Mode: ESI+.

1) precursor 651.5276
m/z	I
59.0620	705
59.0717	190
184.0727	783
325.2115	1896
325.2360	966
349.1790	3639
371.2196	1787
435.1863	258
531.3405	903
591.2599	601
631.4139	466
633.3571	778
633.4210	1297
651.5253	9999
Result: Ion formula probably C38H71N2O6+. This ion alone may not settle the call. Observed at 1.9 min.

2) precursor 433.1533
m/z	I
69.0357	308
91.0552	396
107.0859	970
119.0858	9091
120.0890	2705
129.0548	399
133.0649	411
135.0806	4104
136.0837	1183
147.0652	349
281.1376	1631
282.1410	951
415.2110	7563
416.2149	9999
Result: By mass alone: 119.0858 C9H11+, 107.0859 C8H11+. Observed at 0.8 min.

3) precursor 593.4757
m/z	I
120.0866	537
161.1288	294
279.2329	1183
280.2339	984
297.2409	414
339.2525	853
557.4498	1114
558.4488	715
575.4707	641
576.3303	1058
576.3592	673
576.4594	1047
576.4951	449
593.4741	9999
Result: Ion formula probably C36H65O6+. Observed at 3.3 min.

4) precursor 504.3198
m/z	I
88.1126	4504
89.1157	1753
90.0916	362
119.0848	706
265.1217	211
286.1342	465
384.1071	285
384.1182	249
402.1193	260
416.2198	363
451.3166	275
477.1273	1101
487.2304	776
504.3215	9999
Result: By mass alone: 119.0848 C9H11+, 90.0916 C4H12NO+, 88.1126 C5H14N+. Observed at 0.6 min.

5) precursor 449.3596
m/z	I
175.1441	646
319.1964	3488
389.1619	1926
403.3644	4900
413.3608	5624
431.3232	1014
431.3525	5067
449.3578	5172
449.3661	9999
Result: C28H49O4+; most likely C28H48O4 as [M+H]+. No structure assigned. Observed at 1.9 min.

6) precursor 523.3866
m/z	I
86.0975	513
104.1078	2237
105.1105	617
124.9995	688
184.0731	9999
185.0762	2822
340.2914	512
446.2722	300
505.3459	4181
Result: A weak lead: LPC O-18:2, C26H52NO6P, [M+NH4]+. (p = 0.53). Observed at 1.8 min.
Peak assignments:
104.1078 C5H14NO+
124.9995 C2H6O4P+
184.0731 C5H15NO4P+

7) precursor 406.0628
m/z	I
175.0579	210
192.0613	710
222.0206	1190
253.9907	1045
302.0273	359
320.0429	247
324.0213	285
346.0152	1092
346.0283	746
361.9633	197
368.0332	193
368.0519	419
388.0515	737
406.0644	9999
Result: [M+Na]+ of C16H15F2N3O4S, probably Pantoprazole, COc1ccnc(CS(=O)c2nc3cc(OC(F)F)ccc3[nH]2)c1OC. Class: Benzimidazoles. This ion alone may not settle the call. (p = 0.86). Observed at 0.4 min.
Peak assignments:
346.0283 C13H10FN3NaO4S+
368.0519 C15H12F2N3O4S+
388.0515 C16H13F2N3NaO3S+
406.0644 precursor

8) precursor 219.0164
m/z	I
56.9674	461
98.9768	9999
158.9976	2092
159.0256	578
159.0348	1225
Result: Likely metal adduct ion. (p = 0.66). Observed at 3.5 min.

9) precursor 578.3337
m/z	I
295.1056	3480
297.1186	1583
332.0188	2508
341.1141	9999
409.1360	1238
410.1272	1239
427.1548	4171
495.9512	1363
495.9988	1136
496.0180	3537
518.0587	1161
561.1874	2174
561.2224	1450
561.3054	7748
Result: No annotation. Observed at 0.4 min.

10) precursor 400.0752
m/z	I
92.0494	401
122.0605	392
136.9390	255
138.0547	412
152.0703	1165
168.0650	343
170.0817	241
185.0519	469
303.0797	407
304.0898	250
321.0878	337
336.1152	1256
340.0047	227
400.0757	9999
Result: [M+H]+ of C16H15F2N3O5S, probably COc1ccnc(CS(=O)(=O)c2nc3ccc(OC(F)F)cc3[nH]2)c1OC. Class: Benzimidazoles. (p = 0.78). Observed at 0.4 min.
Peak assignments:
92.0494 C6H6N+
138.0547 C7H8NO2+
152.0703 C8H10NO2+
336.1152 C16H16F2N3O3+
400.0757 precursor
Candidates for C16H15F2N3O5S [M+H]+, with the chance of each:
COc1ccnc(CS(=O)(=O)c2nc3ccc(OC(F)F)cc3[nH]2)c1OC, p=0.78
something else, p=0.22

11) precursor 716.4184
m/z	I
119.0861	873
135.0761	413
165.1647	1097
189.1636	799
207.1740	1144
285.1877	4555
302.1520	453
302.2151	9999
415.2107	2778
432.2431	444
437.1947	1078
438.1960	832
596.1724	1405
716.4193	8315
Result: By mass alone: 165.1647 C12H21+, 119.0861 C9H11+. Observed at 0.8 min.

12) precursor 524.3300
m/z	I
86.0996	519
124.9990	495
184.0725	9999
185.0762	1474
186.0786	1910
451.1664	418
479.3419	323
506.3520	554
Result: C25H51NO8P+; most likely C25H50NO8P as [M+H]+. No structure assigned. Class: Glycerophospholipids. This scan alone may not settle the call. (p = 0.81). Observed at 1.6 min.
Peak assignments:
124.9990 C2H6O4P+
184.0725 C5H15NO4P+

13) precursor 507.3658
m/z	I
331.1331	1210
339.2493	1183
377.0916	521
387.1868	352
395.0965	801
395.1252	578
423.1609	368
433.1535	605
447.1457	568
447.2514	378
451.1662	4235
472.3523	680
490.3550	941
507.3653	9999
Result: Unknown. Observed at 0.9 min.

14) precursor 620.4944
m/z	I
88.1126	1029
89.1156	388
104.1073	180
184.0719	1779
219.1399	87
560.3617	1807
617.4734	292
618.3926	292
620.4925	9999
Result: By mass alone: 104.1073 C5H14NO+, 88.1126 C5H14N+. Observed at 2.3 min.

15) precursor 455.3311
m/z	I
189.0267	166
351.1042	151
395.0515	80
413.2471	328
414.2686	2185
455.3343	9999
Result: Ion formula probably C24H48NaO6+. This ion alone may not settle the call. Observed at 3.4 min.

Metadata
Sample origin: Homo sapiens
Material: plasma
Time: visit 3
Clinical group: metabolic syndrome
Dataset: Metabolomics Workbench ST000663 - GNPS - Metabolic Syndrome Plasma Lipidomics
